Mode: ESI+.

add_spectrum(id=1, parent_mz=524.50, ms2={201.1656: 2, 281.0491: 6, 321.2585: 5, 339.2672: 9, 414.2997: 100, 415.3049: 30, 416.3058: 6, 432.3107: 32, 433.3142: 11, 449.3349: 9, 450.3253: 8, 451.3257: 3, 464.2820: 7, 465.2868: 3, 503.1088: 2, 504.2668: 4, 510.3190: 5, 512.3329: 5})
Likely siloxane background ion. A better scan would help confirm this. RT = 13.3 min

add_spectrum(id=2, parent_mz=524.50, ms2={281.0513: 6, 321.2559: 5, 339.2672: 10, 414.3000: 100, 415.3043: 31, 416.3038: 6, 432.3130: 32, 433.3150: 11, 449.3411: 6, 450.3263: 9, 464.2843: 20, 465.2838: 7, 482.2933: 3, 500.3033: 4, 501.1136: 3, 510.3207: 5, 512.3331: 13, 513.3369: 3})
Likely siloxane background ion. A better scan would help confirm this. RT = 13.2 min

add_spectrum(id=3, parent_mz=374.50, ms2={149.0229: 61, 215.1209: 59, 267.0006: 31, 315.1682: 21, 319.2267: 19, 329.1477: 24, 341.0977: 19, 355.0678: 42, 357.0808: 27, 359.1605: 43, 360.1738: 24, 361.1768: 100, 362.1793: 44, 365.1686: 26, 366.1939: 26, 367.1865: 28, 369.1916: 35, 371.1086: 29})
Likely siloxane background ion. A better scan would help confirm this. RT = 13.1 min

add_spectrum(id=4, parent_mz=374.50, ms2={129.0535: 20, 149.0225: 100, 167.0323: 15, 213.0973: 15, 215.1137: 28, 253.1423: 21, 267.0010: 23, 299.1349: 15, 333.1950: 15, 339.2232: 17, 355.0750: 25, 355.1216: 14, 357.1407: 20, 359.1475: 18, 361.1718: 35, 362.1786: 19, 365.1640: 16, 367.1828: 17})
Likely siloxane background ion. A better scan would help confirm this. RT = 13.2 min

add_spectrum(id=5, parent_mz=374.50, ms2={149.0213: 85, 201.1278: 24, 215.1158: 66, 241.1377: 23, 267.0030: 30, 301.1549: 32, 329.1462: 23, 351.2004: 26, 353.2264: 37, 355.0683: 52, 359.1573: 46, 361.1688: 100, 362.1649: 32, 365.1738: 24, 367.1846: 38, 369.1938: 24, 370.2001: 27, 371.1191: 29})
Likely siloxane background ion. A better scan would help confirm this. RT = 13.2 min

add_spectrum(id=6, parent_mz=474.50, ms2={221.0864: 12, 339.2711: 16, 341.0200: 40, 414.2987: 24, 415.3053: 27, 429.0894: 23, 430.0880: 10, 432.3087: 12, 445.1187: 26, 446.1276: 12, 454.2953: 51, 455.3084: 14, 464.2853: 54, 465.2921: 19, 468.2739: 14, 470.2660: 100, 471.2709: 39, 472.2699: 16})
Likely siloxane background ion. A better scan would help confirm this. RT = 13.3 min

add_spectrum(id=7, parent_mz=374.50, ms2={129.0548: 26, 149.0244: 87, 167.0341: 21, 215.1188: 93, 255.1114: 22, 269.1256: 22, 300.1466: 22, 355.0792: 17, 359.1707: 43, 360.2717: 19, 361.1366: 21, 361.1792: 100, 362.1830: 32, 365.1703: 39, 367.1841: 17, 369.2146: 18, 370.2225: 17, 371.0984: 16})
Likely siloxane background ion. A better scan would help confirm this. RT = 13.2 min

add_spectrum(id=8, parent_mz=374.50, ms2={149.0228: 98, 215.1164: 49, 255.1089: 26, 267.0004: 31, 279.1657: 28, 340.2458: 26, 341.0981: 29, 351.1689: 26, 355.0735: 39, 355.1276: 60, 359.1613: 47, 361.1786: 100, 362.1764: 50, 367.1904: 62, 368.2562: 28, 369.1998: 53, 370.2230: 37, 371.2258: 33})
Likely siloxane background ion. A better scan would help confirm this. RT = 13.2 min

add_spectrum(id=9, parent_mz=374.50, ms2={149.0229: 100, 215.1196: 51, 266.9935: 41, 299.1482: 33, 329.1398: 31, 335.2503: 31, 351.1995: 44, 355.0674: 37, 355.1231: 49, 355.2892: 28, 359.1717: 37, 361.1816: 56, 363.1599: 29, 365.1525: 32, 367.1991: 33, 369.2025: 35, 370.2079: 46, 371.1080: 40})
Likely siloxane background ion. A better scan would help confirm this. RT = 13.2 min

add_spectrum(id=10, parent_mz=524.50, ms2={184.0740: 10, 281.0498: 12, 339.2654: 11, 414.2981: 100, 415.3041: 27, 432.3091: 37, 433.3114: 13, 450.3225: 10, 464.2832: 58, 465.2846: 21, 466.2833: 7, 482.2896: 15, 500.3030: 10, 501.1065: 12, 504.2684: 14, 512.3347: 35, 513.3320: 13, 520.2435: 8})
Likely siloxane background ion. A better scan would help confirm this. RT = 13.2 min

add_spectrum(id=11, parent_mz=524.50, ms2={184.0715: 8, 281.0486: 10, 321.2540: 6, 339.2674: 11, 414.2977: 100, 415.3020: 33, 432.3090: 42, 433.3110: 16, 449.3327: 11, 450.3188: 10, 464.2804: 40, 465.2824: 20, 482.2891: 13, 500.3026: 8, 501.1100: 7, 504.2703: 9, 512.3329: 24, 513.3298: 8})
Likely siloxane background ion. A better scan would help confirm this. RT = 13.2 min

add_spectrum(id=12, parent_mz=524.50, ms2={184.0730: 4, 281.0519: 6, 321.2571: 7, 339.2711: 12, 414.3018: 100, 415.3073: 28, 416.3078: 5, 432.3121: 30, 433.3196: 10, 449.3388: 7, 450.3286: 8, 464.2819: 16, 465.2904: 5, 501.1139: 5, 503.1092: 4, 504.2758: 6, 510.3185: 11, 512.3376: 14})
Likely siloxane background ion. A better scan would help confirm this. RT = 13.2 min

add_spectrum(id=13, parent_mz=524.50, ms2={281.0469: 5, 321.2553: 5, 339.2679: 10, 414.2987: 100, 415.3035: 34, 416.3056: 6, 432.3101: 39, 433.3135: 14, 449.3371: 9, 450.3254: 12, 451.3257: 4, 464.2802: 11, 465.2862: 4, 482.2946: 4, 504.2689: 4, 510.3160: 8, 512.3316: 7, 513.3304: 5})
Likely siloxane background ion. A better scan would help confirm this. RT = 13.2 min

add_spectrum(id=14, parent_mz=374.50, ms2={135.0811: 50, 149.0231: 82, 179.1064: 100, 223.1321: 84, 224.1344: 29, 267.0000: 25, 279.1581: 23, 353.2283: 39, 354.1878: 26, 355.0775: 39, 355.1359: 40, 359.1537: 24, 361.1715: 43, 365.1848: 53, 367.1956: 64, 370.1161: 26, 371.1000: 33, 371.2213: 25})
Likely siloxane background ion. A better scan would help confirm this. RT = 13.3 min

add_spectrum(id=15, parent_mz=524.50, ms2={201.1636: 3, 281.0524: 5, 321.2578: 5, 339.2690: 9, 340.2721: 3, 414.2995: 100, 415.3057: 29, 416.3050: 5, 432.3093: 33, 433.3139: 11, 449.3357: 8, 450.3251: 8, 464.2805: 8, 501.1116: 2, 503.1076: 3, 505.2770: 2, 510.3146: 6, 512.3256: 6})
Likely siloxane background ion. A better scan would help confirm this. RT = 13.3 min

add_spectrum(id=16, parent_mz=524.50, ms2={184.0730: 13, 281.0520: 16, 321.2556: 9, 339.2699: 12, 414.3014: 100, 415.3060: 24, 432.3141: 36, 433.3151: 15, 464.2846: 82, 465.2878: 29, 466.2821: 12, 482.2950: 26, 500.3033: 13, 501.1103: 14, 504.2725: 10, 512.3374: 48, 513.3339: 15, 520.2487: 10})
Likely siloxane background ion. A better scan would help confirm this. RT = 13.1 min

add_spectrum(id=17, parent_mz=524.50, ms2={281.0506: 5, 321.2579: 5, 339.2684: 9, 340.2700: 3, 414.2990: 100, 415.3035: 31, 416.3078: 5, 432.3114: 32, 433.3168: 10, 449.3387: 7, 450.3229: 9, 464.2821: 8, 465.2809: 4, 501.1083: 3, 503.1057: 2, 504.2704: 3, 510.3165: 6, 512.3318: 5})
Likely siloxane background ion. A better scan would help confirm this. RT = 13.3 min

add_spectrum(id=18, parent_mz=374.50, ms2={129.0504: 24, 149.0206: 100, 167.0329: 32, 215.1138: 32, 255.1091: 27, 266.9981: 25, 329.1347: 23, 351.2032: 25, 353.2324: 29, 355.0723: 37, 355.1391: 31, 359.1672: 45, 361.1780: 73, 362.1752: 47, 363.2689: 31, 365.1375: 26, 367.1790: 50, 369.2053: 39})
Likely siloxane background ion. A better scan would help confirm this. RT = 13.2 min

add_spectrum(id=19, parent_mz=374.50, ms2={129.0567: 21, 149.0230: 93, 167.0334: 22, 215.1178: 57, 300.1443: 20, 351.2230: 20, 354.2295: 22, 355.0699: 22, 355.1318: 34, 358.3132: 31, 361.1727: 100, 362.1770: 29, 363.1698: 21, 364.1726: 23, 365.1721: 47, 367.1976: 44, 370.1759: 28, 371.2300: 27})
Likely siloxane background ion. A better scan would help confirm this. RT = 13.2 min

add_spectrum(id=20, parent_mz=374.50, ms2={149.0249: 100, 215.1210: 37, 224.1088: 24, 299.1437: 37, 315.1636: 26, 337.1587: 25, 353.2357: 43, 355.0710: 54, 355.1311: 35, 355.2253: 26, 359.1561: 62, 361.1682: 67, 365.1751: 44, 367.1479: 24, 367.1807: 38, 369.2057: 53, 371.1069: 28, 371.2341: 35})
Likely siloxane background ion. A better scan would help confirm this. RT = 13.3 min

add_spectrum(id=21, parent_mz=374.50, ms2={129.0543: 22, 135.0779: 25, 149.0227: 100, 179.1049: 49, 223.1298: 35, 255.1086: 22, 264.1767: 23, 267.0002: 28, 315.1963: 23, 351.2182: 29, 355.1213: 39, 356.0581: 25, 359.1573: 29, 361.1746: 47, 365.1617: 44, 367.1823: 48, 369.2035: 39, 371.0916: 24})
Likely siloxane background ion. A better scan would help confirm this. RT = 13.3 min

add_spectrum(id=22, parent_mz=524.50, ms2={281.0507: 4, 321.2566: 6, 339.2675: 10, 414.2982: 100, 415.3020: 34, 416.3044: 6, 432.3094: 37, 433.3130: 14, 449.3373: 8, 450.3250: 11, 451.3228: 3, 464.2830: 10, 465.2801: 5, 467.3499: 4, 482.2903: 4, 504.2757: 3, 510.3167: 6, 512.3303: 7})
Likely siloxane background ion. A better scan would help confirm this. RT = 13.2 min

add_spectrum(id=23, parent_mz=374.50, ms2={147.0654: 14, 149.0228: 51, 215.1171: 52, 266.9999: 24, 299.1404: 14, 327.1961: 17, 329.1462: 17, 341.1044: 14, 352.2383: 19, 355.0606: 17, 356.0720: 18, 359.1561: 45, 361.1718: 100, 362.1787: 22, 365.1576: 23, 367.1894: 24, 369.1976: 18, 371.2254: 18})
Likely siloxane background ion. A better scan would help confirm this. RT = 13.1 min

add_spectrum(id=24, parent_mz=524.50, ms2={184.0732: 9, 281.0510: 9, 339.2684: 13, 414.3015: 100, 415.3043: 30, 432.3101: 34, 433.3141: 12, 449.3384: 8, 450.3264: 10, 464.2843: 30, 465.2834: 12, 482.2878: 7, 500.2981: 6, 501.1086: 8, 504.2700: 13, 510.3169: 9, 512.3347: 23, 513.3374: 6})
Likely siloxane background ion. A better scan would help confirm this. RT = 13.2 min

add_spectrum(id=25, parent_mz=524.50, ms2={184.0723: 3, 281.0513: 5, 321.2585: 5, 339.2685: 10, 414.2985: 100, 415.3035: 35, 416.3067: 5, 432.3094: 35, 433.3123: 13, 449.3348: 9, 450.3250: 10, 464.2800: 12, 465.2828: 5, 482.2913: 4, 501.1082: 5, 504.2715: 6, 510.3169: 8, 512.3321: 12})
Likely siloxane background ion. A better scan would help confirm this. RT = 13.2 min

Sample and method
Species: Homo sapiens
MS platform: TripleTOF 5600+
Clinical group: NASH with hepatocellular carcinoma
Material: serum
Method: SWATH positive mode
Title: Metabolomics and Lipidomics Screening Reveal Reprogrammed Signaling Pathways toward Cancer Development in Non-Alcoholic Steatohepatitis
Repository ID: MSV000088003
